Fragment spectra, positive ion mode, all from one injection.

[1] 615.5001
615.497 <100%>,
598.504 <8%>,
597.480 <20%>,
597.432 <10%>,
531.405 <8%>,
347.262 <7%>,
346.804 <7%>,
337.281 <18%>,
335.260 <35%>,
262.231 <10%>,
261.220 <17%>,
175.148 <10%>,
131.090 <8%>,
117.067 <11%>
The ion is C39H67O5+. A better scan would help confirm this. tR 12.5 min.

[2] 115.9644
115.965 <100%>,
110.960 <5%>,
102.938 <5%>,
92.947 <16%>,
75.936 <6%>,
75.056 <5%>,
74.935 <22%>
Reads as inorganic or metal-containing ion. (p = 0.80). tR 12.6 min.

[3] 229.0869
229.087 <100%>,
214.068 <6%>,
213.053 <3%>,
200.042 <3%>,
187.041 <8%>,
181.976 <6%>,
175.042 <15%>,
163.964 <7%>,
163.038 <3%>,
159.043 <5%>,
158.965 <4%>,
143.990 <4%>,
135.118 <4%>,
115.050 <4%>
Best ion formula, uncertain: C14H13O3+. tR 12.6 min.

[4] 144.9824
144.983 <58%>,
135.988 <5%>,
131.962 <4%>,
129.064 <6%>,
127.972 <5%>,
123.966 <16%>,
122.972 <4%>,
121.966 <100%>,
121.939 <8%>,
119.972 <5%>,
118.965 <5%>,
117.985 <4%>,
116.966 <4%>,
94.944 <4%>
Reads as inorganic or metal-containing ion. (p = 0.80). tR 12.7 min.

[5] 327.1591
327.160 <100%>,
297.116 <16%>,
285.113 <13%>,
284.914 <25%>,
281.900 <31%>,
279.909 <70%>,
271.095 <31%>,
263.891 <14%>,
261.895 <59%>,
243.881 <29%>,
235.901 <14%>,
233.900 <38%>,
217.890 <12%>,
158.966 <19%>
The ion is C20H23O4+. A better scan would help confirm this. Much of the strong signal is not assigned to this ion. tR 12.9 min.

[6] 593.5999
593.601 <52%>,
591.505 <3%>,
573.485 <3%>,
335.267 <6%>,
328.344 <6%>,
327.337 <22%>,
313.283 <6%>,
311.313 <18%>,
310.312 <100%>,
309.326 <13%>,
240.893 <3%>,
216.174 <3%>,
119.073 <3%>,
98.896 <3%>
[M+H]+ of C38H76N2O2; probably CCCCCCCCCCCCCCCCCC(=O)NCCNC(=O)CCCCCCCCCCCCCCCCC or a near isomer. Class: Fatty Acyls. (p = 0.72). tR 13.0 min.
Assigned peaks: 593.601 = precursor; 327.337 = C20H43N2O+; 313.283 = C18H37N2O2+; 310.312 = C20H40NO+; 309.326 = C20H41N2+
Possible structures for C38H76N2O2 [M+H]+ (probability): CCCCCCCCCCCCCCCCCC(=O)NCCNC(=O)CCCCCCCCCCCCCCCCC (72%); not listed (28%)

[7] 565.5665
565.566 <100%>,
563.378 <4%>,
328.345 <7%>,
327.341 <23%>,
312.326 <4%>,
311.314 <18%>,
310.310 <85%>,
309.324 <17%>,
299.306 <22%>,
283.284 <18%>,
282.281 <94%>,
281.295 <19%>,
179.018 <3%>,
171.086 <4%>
[M+H]+ of C36H72N2O2; probably N-[2-(hexadecanoylamino)ethyl]octadecanamide, CCCCCCCCCCCCCCCCCC(=O)NCCNC(=O)CCCCCCCCCCCCCCC or a near isomer. (p = 0.72). tR 13.0 min.
Assigned peaks: 565.566 = precursor; 312.326 = C20H42NO+; 310.310 = C20H40NO+; 309.324 = C20H41N2+; 299.306 = C18H39N2O+; 282.281 = C18H36NO+; 281.295 = C18H37N2+
Possible structures for C36H72N2O2 [M+H]+ (probability): N-[2-(hexadecanoylamino)ethyl]octadecanamide, CCCCCCCCCCCCCCCCCC(=O)NCCNC(=O)CCCCCCCCCCCCCCC (72%); not listed (28%)

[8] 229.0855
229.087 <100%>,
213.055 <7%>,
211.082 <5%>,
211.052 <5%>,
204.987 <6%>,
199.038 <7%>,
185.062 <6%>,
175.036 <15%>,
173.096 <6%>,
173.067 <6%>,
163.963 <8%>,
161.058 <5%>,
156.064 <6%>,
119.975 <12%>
The ion is C14H13O3+. A better scan would help confirm this. tR 13.2 min.

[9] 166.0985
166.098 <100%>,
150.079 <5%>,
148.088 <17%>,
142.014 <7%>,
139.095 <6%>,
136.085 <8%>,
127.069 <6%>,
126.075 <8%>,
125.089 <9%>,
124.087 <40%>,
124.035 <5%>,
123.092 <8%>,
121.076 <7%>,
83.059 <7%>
C8H12N3O+; most likely C8H11N3O as [M+H]+. No structure assigned. A better scan would help confirm this. (p = 0.79). tR 13.2 min.
Assigned peaks: 166.098 = precursor; 148.088 = C8H10N3+ (H2O lost); 124.087 = C6H10N3+ (C2H2O lost); 123.092 = C7H11N2+ (HNCO lost); 121.076 = C7H9N2+ (CH3NO lost); 83.059 = C4H7N2+ (C4H5NO lost)
Possible structures for C8H11N3O [M+H]+ (probability): N-(2,5-dimethylpyrimidin-4-yl)acetamide, CC(=O)Nc1nc(C)ncc1C (in silico) (7%); CC(=O)Nc1cnc(C)nc1C (in silico) (3%); CC(=O)Nc1nc(C)cnc1C (in silico) (3%); not listed (87%)

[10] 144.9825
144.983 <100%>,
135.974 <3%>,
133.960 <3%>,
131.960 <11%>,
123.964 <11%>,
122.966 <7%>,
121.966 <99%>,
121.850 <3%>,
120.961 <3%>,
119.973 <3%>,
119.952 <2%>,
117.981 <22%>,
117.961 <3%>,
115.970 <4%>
Reads as inorganic or metal-containing ion. (p = 0.80). tR 13.3 min.

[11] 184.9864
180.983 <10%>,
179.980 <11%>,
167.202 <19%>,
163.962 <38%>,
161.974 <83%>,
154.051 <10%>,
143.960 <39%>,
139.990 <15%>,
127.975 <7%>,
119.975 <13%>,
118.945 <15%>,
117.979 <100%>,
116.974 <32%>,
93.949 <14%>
Reads as inorganic or metal-containing ion. (p = 0.80). tR 13.4 min.

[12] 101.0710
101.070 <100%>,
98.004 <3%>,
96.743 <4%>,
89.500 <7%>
Best ion formula, uncertain: C4H9N2O+. A better scan would help confirm this. tR 13.4 min.

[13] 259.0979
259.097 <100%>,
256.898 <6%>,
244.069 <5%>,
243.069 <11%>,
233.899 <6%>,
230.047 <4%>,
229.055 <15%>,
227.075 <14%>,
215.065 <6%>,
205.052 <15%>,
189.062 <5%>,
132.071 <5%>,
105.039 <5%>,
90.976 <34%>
The ion is C15H15O4+. A better scan would help confirm this. tR 13.5 min.

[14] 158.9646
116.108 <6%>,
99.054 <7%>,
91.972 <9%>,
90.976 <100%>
Likely salt cluster ion: C2H2O4Na3+. A better scan would help confirm this. (p = 0.95). tR 13.5 min.

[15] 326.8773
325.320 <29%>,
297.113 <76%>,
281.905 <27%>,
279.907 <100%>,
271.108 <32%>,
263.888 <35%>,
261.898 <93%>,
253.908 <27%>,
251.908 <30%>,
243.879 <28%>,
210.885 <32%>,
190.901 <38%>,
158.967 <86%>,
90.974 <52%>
Reads as inorganic or metal-containing ion. A better scan would help confirm this. (p = 0.71). tR 13.5 min.

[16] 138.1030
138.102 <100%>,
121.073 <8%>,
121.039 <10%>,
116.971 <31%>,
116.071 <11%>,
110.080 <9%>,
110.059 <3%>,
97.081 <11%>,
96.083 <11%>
The ion is C7H12N3+. A better scan would help confirm this. tR 13.5 min.

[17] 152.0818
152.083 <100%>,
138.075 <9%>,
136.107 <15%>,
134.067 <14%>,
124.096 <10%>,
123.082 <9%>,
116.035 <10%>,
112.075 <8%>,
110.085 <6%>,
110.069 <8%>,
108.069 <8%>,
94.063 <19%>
Best ion formula, uncertain: C7H10N3O+. tR 13.5 min.

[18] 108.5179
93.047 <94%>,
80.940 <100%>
Reads as inorganic or metal-containing ion. A better scan would help confirm this. (p = 0.55). tR 13.6 min.

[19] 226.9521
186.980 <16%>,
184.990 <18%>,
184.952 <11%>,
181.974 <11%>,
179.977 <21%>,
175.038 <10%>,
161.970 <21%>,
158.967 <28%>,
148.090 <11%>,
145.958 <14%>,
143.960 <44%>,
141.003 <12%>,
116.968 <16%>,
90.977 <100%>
Reads as inorganic or metal-containing ion. A better scan would help confirm this. (p = 0.78). tR 13.7 min.

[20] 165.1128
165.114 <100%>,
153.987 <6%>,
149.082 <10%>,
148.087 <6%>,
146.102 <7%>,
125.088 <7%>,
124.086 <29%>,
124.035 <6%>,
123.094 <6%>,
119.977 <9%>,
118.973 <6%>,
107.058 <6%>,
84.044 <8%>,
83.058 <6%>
Best ion formula, uncertain: C8H13N4+. A better scan would help confirm this. tR 13.8 min.

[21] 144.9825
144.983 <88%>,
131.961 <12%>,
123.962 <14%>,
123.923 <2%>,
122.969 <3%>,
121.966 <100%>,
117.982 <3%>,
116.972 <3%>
Reads as inorganic or metal-containing ion. (p = 0.80). tR 13.9 min.

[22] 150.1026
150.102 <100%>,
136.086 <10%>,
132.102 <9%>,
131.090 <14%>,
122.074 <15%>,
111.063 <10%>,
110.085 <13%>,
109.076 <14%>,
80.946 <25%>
The ion is C8H12N3+. A better scan would help confirm this. tR 13.9 min.

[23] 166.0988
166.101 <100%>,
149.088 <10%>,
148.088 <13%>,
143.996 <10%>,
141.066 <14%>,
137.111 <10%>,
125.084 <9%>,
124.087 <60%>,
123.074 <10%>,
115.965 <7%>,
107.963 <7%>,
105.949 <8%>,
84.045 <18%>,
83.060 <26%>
Precursor loses H2O to 148.088. Small ions: 84.045 C4H6NO+, 83.060 C4H7N2+. Often a marker: 84.045 (glutamate or glutamine fragment); isomers are possible. Formula candidates: C8H12N3O+ (45% of fragment height). tR 13.9 min.

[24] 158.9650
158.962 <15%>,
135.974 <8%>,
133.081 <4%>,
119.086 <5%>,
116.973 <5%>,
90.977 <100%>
Likely salt cluster ion: C2H2O4Na3+. A better scan would help confirm this. (p = 0.92). tR 14.0 min.

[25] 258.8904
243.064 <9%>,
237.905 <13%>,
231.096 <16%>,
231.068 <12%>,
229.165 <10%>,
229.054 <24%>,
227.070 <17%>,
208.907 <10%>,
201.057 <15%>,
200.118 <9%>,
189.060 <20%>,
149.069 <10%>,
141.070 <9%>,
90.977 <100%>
Likely salt cluster ion: CH5O4Cl2Na3K+. A better scan would help confirm this. (p = 0.93). tR 14.0 min.

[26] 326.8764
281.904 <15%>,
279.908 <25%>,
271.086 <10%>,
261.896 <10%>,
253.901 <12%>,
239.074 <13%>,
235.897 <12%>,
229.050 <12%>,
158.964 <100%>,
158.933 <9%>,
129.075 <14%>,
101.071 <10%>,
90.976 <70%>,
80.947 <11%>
Reads as inorganic or metal-containing ion. A better scan would help confirm this. (p = 0.78). tR 14.1 min.

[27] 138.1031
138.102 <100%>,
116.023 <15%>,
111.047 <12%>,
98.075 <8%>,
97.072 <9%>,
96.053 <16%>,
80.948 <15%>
Best ion formula, uncertain: C7H12N3+. tR 14.1 min.

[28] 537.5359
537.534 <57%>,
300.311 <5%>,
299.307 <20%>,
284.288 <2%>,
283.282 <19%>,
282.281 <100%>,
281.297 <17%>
Tentatively N-[2-(hexadecanoylamino)ethyl]hexadecanamide, CCCCCCCCCCCCCCCC(=O)NCCNC(=O)CCCCCCCCCCCCCCC or a related isomer (C34H68N2O2, [M+H]+). Class: Fatty Acyls. (p = 0.68). tR 14.2 min.
Assigned peaks: 537.534 = precursor; 299.307 = C18H39N2O+; 282.281 = C18H36NO+; 281.297 = C18H37N2+
Possible structures for C34H68N2O2 [M+H]+ (probability): N-[2-(hexadecanoylamino)ethyl]hexadecanamide, CCCCCCCCCCCCCCCC(=O)NCCNC(=O)CCCCCCCCCCCCCCC (68%); not listed (32%)

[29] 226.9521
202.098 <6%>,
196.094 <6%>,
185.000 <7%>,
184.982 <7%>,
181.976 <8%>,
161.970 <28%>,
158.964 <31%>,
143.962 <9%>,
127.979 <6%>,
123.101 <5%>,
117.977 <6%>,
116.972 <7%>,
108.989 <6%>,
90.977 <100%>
Reads as inorganic or metal-containing ion. A better scan would help confirm this. (p = 0.77). tR 14.3 min.

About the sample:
Organism or sample type: Citrus sinensis
MS platform: maXis 4G
Preparation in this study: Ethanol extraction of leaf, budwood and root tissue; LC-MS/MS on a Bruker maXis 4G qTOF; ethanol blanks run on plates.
Disease rating: 3
Setting: orchard grove
Strain: Hamlin scion
Genotype: rootstock Swingle
Material: Budwood
Extract: ethanol
Data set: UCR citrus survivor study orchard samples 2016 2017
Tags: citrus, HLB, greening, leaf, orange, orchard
